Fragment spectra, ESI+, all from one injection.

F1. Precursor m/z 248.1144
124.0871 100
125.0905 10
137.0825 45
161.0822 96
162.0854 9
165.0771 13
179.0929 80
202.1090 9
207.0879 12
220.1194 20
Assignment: Best ion formula, uncertain: C11H14N5O2+. (p = 0.61). tR 7.7 min.
Peaks: 124.0871 = C6H10N3+ | 137.0825 = C6H9N4+ | 161.0822 = C8H9N4+ (C3H5NO2 lost) | 165.0771 = C7H9N4O+ (C4H5NO lost) | 179.0929 = C8H11N4O+ (C3H3NO lost) | 202.1090 = C10H12N5+ (CH2O2 lost) | 207.0879 = C9H11N4O2+ (C2H3N lost) | 220.1194 = C10H14N5O+ (CO lost)

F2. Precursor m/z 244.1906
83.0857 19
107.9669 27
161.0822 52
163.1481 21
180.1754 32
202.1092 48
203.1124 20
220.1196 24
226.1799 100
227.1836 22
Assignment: Likely formula C13H25NO3 ([M+H]+, ion C13H26NO3+). (p = 0.86). tR 7.7 min.
Peaks: 83.0857 = C6H11+ | 163.1481 = C12H19+ (CH7NO3 lost) | 180.1754 = C12H22N+ (CH2O2 + H2O lost) | 226.1799 = C13H24NO2+ (H2O lost)
Ranked candidates for C13H25NO3 [M+H]+: 0.13 13-amino-13-oxotridecanoic acid, NC(=O)CCCCCCCCCCCC(=O)O (in silico) | 0.03 12-formamidododecanoic acid, O=CNCCCCCCCCCCCC(=O)O | 0.84 not listed

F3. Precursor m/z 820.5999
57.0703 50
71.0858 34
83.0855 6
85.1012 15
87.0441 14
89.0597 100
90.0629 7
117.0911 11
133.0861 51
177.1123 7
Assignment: Likely formula C40H82O15 ([M+NH4]+, ion C40H86NO15+). (p = 0.86). tR 5.5 min.
Peaks: 57.0703 = C4H9+ | 71.0858 = C5H11+ | 83.0855 = C6H11+ | 85.1012 = C6H13+ | 87.0441 = C4H7O2+ | 89.0597 = C4H9O2+ | 117.0911 = C6H13O2+ | 133.0861 = C6H13O3+ | 177.1123 = C8H17O4+
Ranked candidates for C40H82O15 [M+NH4]+: 0.30 CCCCCCCCCCCCOCCOCCOCCOCCOCCOCCOCCOCCOCCOCCOCCOCCOCCOCCO | 0.70 not listed

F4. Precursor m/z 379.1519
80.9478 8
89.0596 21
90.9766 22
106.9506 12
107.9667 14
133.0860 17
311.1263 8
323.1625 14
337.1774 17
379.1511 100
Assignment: Best ion formula, uncertain: C21H24NaO5+. A better scan would help confirm this. tR 5.3 min.

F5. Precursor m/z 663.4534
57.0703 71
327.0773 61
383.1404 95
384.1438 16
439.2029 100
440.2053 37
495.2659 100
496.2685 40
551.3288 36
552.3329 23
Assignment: Fragments with one fitting formula: 57.0703 C4H9+. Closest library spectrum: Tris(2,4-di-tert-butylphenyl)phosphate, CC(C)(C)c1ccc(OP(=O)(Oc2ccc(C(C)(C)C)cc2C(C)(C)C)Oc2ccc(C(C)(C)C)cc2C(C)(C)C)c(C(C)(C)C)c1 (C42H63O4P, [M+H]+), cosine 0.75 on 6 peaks; too weak to name it. tR 7.6 min.

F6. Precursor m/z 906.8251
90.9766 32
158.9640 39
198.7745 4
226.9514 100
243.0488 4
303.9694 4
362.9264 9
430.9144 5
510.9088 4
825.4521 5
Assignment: Probably not a sample metabolite as such: salt cluster ion, C13H9O22F6Na12+. A better scan would help confirm this. (p = 0.70). tR 8.3 min.

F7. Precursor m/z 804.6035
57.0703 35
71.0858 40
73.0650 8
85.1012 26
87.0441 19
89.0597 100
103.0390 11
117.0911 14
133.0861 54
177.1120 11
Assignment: Tentatively CCCCCCCCCCCCCCOCCOCCOCCOCCOCCOCCOCCOCCOCCOCCOCCOCCOCCO or a related isomer (C40H82O14, [M+NH4]+). Class: Organooxygen compounds. (p = 0.50). tR 6.1 min.
Peaks: 57.0703 = C4H9+ | 71.0858 = C5H11+ | 73.0650 = C4H9O+ | 85.1012 = C6H13+ | 87.0441 = C4H7O2+ | 89.0597 = C4H9O2+ | 103.0390 = C4H7O3+ | 117.0911 = C6H13O2+ | 133.0861 = C6H13O3+ | 177.1120 = C8H17O4+
Ranked candidates for C40H82O14 [M+NH4]+: 0.50 CCCCCCCCCCCCCCOCCOCCOCCOCCOCCOCCOCCOCCOCCOCCOCCOCCOCCO | 0.50 not listed

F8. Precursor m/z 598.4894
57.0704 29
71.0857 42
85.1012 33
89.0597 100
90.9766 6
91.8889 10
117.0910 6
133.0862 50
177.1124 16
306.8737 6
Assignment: Tentatively CCCCCCCCCCCCCCCOCCOCCOCCOCCOCCOCCOCCOCCO or a related isomer (C31H64O9, [M+NH4]+). Class: Organooxygen compounds. (p = 0.61). tR 6.4 min.
Peaks: 57.0704 = C4H9+ | 71.0857 = C5H11+ | 85.1012 = C6H13+ | 117.0910 = C6H13O2+
Ranked candidates for C31H64O9 [M+NH4]+: 0.61 CCCCCCCCCCCCCCCOCCOCCOCCOCCOCCOCCOCCOCCO | 0.39 not listed

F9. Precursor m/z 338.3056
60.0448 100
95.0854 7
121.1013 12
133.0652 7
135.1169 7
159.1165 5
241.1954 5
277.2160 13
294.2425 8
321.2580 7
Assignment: Best ion formula, uncertain: C21H40NO2+. (p = 0.55). tR 5.0 min.
Peaks: 60.0448 = C2H6NO+ | 95.0854 = C7H11+ | 121.1013 = C9H13+ | 133.0652 = C9H9O+ | 135.1169 = C10H15+ | 159.1165 = C12H15+ | 294.2425 = C18H32NO2+ (C3H8 lost)

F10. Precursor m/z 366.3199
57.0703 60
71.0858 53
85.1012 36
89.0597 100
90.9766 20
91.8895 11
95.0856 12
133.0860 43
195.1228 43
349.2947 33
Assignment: Losses from the precursor: NH3 to 349.2947. Fragments with one fitting formula: 133.0860 C6H13O3+, 95.0856 C7H11+, 89.0597 C4H9O2+, 85.1012 C6H13+, 71.0858 C5H11+, 57.0703 C4H9+. tR 5.5 min.

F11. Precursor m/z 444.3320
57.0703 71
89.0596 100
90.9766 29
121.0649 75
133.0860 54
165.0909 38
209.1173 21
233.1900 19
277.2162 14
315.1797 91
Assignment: Likely CC(C)(C)CC(C)(C)c1ccc(OCCOCCOCCOCCOCCO)cc1 (C24H42O6, [M+NH4]+). Class: Benzene and substituted derivatives. (p = 0.75). tR 5.5 min.
Peaks: 57.0703 = C4H9+ | 121.0649 = C8H9O+ | 165.0909 = C10H13O2+ | 209.1173 = C12H17O3+ | 233.1900 = C16H25O+ | 315.1797 = C16H27O6+
Ranked candidates for C24H42O6 [M+NH4]+: 0.75 CC(C)(C)CC(C)(C)c1ccc(OCCOCCOCCOCCOCCO)cc1 | 0.25 not listed

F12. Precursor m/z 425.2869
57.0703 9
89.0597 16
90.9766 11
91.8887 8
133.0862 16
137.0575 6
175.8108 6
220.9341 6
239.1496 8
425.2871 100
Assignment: Likely Triethylene glycol bis(2-ethylhexanoate), CCCCC(CC)C(=O)OCCOCCOCCOC(=O)C(CC)CCCC (C22H42O6, [M+Na]+). This ion alone may not settle the call. (p = 0.80). tR 6.7 min.
Peaks: 57.0703 = C4H9+ | 137.0575 = C6H10NaO2+ | 239.1496 = C10H23O6+ | 425.2871 = C22H42NaO6+ (precursor)

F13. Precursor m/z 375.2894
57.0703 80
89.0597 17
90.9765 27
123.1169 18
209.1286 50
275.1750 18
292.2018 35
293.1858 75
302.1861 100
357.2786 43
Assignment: Best ion formula, uncertain: C24H39O3+. tR 4.6 min.

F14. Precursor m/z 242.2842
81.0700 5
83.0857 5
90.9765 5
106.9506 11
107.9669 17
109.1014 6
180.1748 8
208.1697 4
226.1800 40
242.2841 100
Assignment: Best ion formula, uncertain: C16H36N+. tR 4.6 min.

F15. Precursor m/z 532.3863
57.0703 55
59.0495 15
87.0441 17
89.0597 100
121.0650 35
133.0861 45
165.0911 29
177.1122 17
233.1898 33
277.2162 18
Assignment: Likely CC(C)(C)CC(C)(C)c1ccc(OCCOCCOCCOCCOCCOCCOCCO)cc1 (C28H50O8, [M+NH4]+). Class: Benzene and substituted derivatives. (p = 0.76). tR 5.5 min.
Peaks: 57.0703 = C4H9+ | 59.0495 = C3H7O+ | 87.0441 = C4H7O2+ | 121.0650 = C8H9O+ | 165.0911 = C10H13O2+ | 233.1898 = C16H25O+ | 277.2162 = C18H29O2+
Ranked candidates for C28H50O8 [M+NH4]+: 0.76 CC(C)(C)CC(C)(C)c1ccc(OCCOCCOCCOCCOCCOCCOCCO)cc1 | 0.24 not listed

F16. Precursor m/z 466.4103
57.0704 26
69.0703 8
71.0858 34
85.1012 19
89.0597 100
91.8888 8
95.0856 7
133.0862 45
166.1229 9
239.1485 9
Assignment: Tentatively CCCCCCCCCCCCCCCOCCOCCOCCOCCOCCO or a related isomer (C25H52O6, [M+NH4]+). Class: Organooxygen compounds. (p = 0.53). tR 7.0 min.
Peaks: 57.0704 = C4H9+ | 69.0703 = C5H9+ | 71.0858 = C5H11+ | 85.1012 = C6H13+ | 95.0856 = C7H11+ | 166.1229 = C10H16NO+ | 239.1485 = C10H23O6+
Ranked candidates for C25H52O6 [M+NH4]+: 0.53 CCCCCCCCCCCCCCCOCCOCCOCCOCCOCCO | 0.47 not listed

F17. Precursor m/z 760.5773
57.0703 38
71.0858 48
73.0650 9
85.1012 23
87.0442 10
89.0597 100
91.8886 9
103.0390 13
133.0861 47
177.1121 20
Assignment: Tentatively CCCCCCCCCCCCCCOCCOCCOCCOCCOCCOCCOCCOCCOCCOCCOCCOCCO or a related isomer (C38H78O13, [M+NH4]+). Class: Organooxygen compounds. (p = 0.51). tR 6.1 min.
Peaks: 57.0703 = C4H9+ | 71.0858 = C5H11+ | 73.0650 = C4H9O+ | 85.1012 = C6H13+ | 87.0442 = C4H7O2+ | 89.0597 = C4H9O2+ | 103.0390 = C4H7O3+ | 133.0861 = C6H13O3+ | 177.1121 = C8H17O4+
Ranked candidates for C38H78O13 [M+NH4]+: 0.51 CCCCCCCCCCCCCCOCCOCCOCCOCCOCCOCCOCCOCCOCCOCCOCCOCCO | 0.49 not listed

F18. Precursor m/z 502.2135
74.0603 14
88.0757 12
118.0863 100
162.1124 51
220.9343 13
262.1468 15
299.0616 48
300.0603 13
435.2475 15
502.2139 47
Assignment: Fragments with one fitting formula: 162.1124 C7H16NO3+, 118.0863 C5H12NO2+, 88.0757 C4H10NO+, 74.0603 C3H8NO+. tR 4.7 min.

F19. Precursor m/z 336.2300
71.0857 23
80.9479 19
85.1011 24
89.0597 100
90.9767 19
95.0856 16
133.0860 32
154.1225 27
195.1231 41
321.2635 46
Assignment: Fragments with one fitting formula: 154.1225 C9H16NO+, 133.0860 C6H13O3+, 95.0856 C7H11+, 89.0597 C4H9O2+, 85.1011 C6H13+, 71.0857 C5H11+. tR 5.1 min.

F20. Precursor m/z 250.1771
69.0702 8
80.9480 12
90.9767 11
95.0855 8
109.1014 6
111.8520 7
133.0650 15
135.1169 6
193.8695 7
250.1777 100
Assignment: Best ion formula, uncertain: C13H25NNaO2+. This ion alone may not settle the call. tR 5.4 min.

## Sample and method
Sample origin: Homo sapiens
MS platform: Q Exactive
Method: positive mode, Q Exactive
Clinical group: schizophrenia
Material: stool
Title: Schizophrenia and aging study
Tags: Metabolomics, Stool, LC/MS
Repository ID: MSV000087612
